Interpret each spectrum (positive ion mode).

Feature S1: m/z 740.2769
Big peaks: [107.0498 [C7H7O+]]
Mid-size peaks: [740.2759 [C34H46NO17+ (precursor)] 454.1716 [C18H30O13+•]]
Small peaks: [194.0814 [C10H12NO3+] 108.0531 722.2648 472.1812 86.0973 [C5H12N+]]
Which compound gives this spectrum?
Tentative composition C34H46NO17+. (p = 0.65). Retention 9.7 min.

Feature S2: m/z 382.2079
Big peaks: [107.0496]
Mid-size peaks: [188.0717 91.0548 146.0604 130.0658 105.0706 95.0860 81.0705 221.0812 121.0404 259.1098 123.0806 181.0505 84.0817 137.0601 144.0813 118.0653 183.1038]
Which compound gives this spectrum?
Low-mass fragments fit 144.0813 C10H10N+, 130.0658 C9H8N+, 107.0496 C7H7O+, 105.0706 C8H9+, 95.0860 C7H11+, 91.0548 C7H7+, 84.0817 C5H10N+, 81.0705 C6H9+. No formula scored well. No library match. Retention 9.7 min.

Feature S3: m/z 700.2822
Big peaks: [107.0498 [C7H7O+]]
Mid-size peaks: [700.2828 [C32H46NO16+ (precursor)]]
Small peaks: [108.0532 85.0292 [C4H5O2+] 283.0969 137.0600 [C8H9O2+] 259.0971 [C15H15O4+] 225.0761 [C11H13O5+]]
Which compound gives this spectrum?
Tentative composition C32H46NO16+. (p = 0.64). Retention 9.7 min.

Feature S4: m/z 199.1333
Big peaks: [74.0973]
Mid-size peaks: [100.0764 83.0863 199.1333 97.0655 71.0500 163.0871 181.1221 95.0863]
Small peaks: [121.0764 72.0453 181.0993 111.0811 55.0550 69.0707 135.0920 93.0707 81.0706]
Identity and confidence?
Likely formula C11H18O3 ([M+H]+, ion C11H19O3+). Retention 9.8 min.

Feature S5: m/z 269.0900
Big peaks: [107.0498 [C7H7O+] 269.0909 [C13H14N2NaO3+ (precursor)]]
Mid-size peaks: [126.0557 [C6H8NO2+] 85.0291 [C4H5O2+] 251.1284 81.0705 [C6H9+] 67.0551 [C5H7+] 93.0706 [C7H9+] 97.0654 [C6H9O+] 95.0861 [C7H11+] 81.0344 [C5H5O+] 71.0499 [C4H7O+] 105.0705 [C8H9+] 251.1652 69.0709 [C5H9+] 111.0449 [C6H7O2+] 121.0652 [C8H9O+] 95.0495 [C6H7O+]]
Best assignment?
Tentative composition C13H14N2NaO3+. This ion alone may not settle the call. (p = 0.54). Retention 9.7 min.

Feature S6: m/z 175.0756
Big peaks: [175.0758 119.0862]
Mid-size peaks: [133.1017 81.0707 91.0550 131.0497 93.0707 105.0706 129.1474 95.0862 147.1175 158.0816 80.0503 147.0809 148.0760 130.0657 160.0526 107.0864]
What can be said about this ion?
Losses from the precursor: CO to 147.0809. Low-mass fragments fit 147.0809 C10H11O+, 130.0657 C9H8N+, 119.0862 C9H11+, 107.0864 C8H11+, 105.0706 C8H9+, 95.0862 C7H11+, 93.0707 C7H9+, 91.0550 C7H7+, 81.0707 C6H9+, 80.0503 C5H6N+. No formula scored well. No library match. Retention 9.7 min.

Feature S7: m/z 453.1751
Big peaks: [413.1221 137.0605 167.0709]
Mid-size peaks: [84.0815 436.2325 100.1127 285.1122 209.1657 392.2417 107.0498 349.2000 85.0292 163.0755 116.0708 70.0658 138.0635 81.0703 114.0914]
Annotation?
Low-mass fragments fit 137.0605 C8H9O2+, 107.0498 C7H7O+, 100.1127 C6H14N+, 85.0292 C4H5O2+, 84.0815 C5H10N+, 81.0703 C6H9+, 70.0658 C4H8N+. No formula scored well. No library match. Retention 9.8 min.

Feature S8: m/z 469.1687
Big peaks: [469.1682 [C20H30NaO11+ (precursor)] 107.0498 [C7H7O+]]
Mid-size peaks: [179.1072 [C11H15O2+]]
Small peaks: [197.0820 [C10H13O4+] 70.0661 209.0818 [C11H13O4+] 167.0705 [C9H11O3+] 108.0530 185.0423 [C6H10NaO5+] 151.0757 [C9H11O2+] 86.0971 273.1136]
What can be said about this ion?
Likely formula C20H30O11 ([M+Na]+, ion C20H30NaO11+). (p = 0.85). Retention 9.8 min.
Structure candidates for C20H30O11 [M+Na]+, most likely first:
  COc1cc(C=CCO)cc(OC)c1OC(CO)COC1OC(CO)C(O)C(O)C1O: 0.26
  other: 0.74

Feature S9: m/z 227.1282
Big peaks: [227.1280 [C12H19O4+ (precursor)]]
Mid-size peaks: [100.1128 125.0967 [C8H13O+] 97.1019 [C7H13+] 107.0862 [C8H11+] 67.0551 [C5H7+] 169.0864 [C9H13O3+ (C3H6O lost)] 189.1128 [C9H17O4+ (C3H2 lost)] 81.0707 [C6H9+] 79.0551 [C6H7+] 191.1068 [C12H15O2+ (2 H2O lost)] 109.1019 [C8H13+] 93.0707 [C7H9+] 55.0552 [C4H7+] 83.0863 [C6H11+] 95.0863 [C7H11+] 163.1122 [C11H15O+ (CH2O2 + H2O lost)] 69.0708 [C5H9+]]
Best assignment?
Likely formula C12H18O4 ([M+H]+, ion C12H19O4+). (p = 0.80). Retention 9.8 min.

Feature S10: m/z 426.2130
Big peaks: [183.0656 [C9H11O4+] 84.0816 [C5H10N+] 127.0763 [C7H11O2+]]
Mid-size peaks: [143.1071 [C8H15O2+] 107.0498 [C7H7O+] 70.0659 [C4H8N+] 190.0609 166.0541 155.0703 [C8H11O3+] 85.0293 [C4H5O2+] 137.0599 [C8H9O2+] 86.0971 [C5H12N+] 120.0810 [C8H10N+] 109.0286 [C6H5O2+] 123.0443 [C7H7O2+] 127.0392 [C6H7O3+] 125.0968 [C8H13O+] 255.0305]
What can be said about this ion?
Tentative composition C21H32NO8+. (p = 0.82). Retention 9.7 min.

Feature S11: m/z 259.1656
Big peaks: [130.0504 [C5H8NO3+] 86.0608 [C4H8NO+]]
Mid-size peaks: [227.0709 84.0452 [C4H6NO+] 129.0663 [C5H9N2O2+] 147.0769 [C5H11N2O3+] 95.0863 [C7H11+] 209.0609 181.0652 83.0611 [C4H7N2+] 130.1232 [C7H16NO+] 104.0714 [C4H10NO2+] 228.0746]
Small peaks: [242.1759 69.0709 [C5H9+] 199.0760 241.0856 101.0720 [C4H9N2O+]]
What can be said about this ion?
Likely Gln-C7:0, CCCCCCC(=O)NC(CCC(N)=O)C(=O)O or a close isomer (C12H22N2O4, [M+H]+). (p = 0.76). Retention 9.7 min.
Structure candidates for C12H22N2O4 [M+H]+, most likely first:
  4-methylhexanoylglutamine, CCC(C)CCC(=O)NC(CCC(N)=O)C(=O)O: 0.05
  Gln-C7:0, CCCCCCC(=O)NC(CCC(N)=O)C(=O)O: 0.05
  other: 0.90

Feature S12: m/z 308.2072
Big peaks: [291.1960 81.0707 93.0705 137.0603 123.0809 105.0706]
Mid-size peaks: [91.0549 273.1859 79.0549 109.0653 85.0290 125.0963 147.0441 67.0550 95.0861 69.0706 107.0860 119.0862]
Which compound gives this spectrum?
Low-mass fragments fit 107.0860 C8H11+, 105.0706 C8H9+, 95.0861 C7H11+, 93.0705 C7H9+, 91.0549 C7H7+, 85.0290 C4H5O2+, 81.0707 C6H9+, 79.0549 C6H7+, 69.0706 C5H9+, 67.0550 C5H7+. No formula scored well. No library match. Retention 9.8 min.

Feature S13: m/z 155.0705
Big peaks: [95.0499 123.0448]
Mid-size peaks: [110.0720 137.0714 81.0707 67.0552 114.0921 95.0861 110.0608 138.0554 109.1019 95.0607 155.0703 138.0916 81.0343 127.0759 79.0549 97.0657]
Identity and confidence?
Losses from the precursor: CO to 127.0759, CH4O to 123.0448, C2H4O2 to 95.0499, C2H2O3 to 81.0707. Low-mass fragments fit 127.0759 C7H11O2+, 123.0448 C7H7O2+, 110.0720 C5H8N3+, 110.0608 C6H8NO+, 97.0657 C6H9O+, 95.0861 C7H11+, 95.0607 C5H7N2+, 95.0499 C6H7O+, 81.0707 C6H9+, 81.0343 C5H5O+, 79.0549 C6H7+. No formula scored well. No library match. Retention 9.7 min.

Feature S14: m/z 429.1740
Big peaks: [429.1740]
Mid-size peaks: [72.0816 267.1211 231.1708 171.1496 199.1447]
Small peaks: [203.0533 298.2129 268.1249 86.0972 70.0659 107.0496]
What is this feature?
Tentative composition C18H30NaO10+. The call may need more than this one scan. Retention 9.8 min.

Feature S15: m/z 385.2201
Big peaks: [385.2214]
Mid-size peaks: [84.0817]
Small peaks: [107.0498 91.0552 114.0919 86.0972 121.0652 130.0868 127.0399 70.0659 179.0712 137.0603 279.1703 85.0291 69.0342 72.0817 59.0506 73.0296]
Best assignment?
Low-mass fragments fit 137.0603 C8H9O2+, 130.0868 C6H12NO2+, 127.0399 C6H7O3+, 121.0652 C8H9O+, 114.0919 C6H12NO+, 107.0498 C7H7O+, 91.0552 C7H7+, 86.0972 C5H12N+, 85.0291 C4H5O2+, 70.0659 C4H8N+, 69.0342 C4H5O+. No formula scored well. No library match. Retention 9.8 min.

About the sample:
Source: Cyrtopodium glutiniferum
Instrument: Q Exactive Plus
Preparation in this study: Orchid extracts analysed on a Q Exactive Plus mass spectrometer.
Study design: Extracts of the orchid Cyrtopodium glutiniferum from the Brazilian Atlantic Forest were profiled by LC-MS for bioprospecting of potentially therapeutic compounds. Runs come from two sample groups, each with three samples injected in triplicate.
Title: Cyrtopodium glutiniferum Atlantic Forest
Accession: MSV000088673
